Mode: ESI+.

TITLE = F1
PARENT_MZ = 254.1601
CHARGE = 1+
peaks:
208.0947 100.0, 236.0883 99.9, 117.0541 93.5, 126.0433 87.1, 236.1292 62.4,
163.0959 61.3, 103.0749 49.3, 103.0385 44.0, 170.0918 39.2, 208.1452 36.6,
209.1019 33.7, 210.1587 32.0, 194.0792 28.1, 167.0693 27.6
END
The ion is C10H24NO6+. This scan alone may not settle the call. Retention 1.6 min.

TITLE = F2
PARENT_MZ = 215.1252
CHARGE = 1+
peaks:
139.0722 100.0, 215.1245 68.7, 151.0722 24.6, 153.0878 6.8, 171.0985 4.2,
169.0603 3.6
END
[M+H]+ of C7H14N6O2; a weak lead is 2-N,4-N-bis(methoxymethyl)-1,3,5-triazine-2,4,6-triamine, COCNc1nc(N)nc(NCOC)n1 or something close to it. Retention 1.7 min.
Ranked candidates for C7H14N6O2 [M+H]+: 2-N,2-N-bis(methoxymethyl)-1,3,5-triazine-2,4,6-triamine, COCN(COC)c1nc(N)nc(N)n1: 0.30 | 2-N,4-N-bis(methoxymethyl)-1,3,5-triazine-2,4,6-triamine, COCNc1nc(N)nc(NCOC)n1: 0.30 | not listed: 0.40

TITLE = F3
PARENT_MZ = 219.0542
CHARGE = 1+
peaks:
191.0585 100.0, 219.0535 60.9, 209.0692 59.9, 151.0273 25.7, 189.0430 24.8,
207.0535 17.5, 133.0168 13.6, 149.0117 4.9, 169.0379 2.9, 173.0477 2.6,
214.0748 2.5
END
Likely calcium adduct ion: CaC7H15O5+. Retention 1.8 min.

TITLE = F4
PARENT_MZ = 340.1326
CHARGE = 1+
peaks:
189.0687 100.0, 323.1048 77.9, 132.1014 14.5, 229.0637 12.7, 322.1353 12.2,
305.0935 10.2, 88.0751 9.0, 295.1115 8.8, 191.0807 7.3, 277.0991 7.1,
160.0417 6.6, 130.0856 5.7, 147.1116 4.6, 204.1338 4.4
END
[M+H]+ of C15H21N3O4S; best candidate, uncertain: CC1(C)SC(CNC(=O)C(N)c2ccc(O)cc2)NC1C(=O)O. Retention 1.9 min.
Peak formulas, by exact mass: 88.0751 = C4H10NO+ | 130.0856 = C6H12NO2+ | 132.1014 = C6H14NO2+ | 147.1116 = C6H15N2O2+ | 160.0417 = C6H10NO2S+ | 189.0687 = C7H13N2O2S+ | 191.0807 = C10H11N2O2+ | 204.1338 = C8H18N3O3+ | 229.0637 = C9H13N2O3S+ | 277.0991 = C14H17N2O2S+ (CH5NO2 lost) | 305.0935 = C15H17N2O3S+ (H2O + NH3 lost) | 323.1048 = C15H19N2O4S+ (NH3 lost)
Ranked candidates for C15H21N3O4S [M+H]+: CC1(C)SC(CNC(=O)C(N)c2ccc(O)cc2)NC1C(=O)O: 0.70 | not listed: 0.30

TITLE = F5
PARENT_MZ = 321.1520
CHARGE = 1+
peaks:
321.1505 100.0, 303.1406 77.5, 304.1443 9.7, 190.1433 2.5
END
Losses from the precursor: H2O to 303.1406. Candidate ion formulas, none certain: C18H25O3S+ 0.34. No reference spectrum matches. Retention 2.4 min.

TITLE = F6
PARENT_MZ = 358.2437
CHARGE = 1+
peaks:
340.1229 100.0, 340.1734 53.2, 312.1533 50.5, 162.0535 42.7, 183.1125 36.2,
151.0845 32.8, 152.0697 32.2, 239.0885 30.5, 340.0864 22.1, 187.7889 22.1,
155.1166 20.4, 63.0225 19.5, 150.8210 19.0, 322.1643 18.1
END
Tentative composition C15H36NO8+. This scan alone may not settle the call. Retention 2.4 min.

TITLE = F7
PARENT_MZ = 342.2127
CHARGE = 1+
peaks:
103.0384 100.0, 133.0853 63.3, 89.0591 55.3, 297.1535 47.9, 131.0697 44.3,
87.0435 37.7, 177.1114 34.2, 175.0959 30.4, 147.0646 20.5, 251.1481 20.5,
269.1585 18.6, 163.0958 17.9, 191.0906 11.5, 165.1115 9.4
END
[M+NH4]+ of C14H28O8; a weak lead is CCOC(=O)COCCOCCOCCOCCOCCO or something close to it. Retention 2.7 min.
Peak formulas, by exact mass: 87.0435 = C4H7O2+ | 89.0591 = C4H9O2+ | 103.0384 = C4H7O3+ | 131.0697 = C6H11O3+ | 133.0853 = C6H13O3+ | 147.0646 = C6H11O4+ | 163.0958 = C7H15O4+ | 165.1115 = C7H17O4+ | 175.0959 = C8H15O4+ | 177.1114 = C8H17O4+ | 251.1481 = C11H23O6+ (C3H9NO2 lost) | 269.1585 = C11H25O7+ (C3H7NO lost) | 297.1535 = C12H25O8+ (C2H7N lost)
Ranked candidates for C14H28O8 [M+NH4]+: CCOC(=O)COCCOCCOCCOCCOCCO: 0.42 | not listed: 0.58

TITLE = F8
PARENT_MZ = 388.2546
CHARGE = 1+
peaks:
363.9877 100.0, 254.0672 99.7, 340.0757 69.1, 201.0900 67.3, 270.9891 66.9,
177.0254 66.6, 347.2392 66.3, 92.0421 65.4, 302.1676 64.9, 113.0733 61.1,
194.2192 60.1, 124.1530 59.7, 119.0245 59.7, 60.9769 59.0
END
The ion is C16H38NO9+. This scan alone may not settle the call. Retention 2.8 min.

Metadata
Source given for the study: environmental samples
Mass spectrometer: LTQ Orbitrap Elite
Material: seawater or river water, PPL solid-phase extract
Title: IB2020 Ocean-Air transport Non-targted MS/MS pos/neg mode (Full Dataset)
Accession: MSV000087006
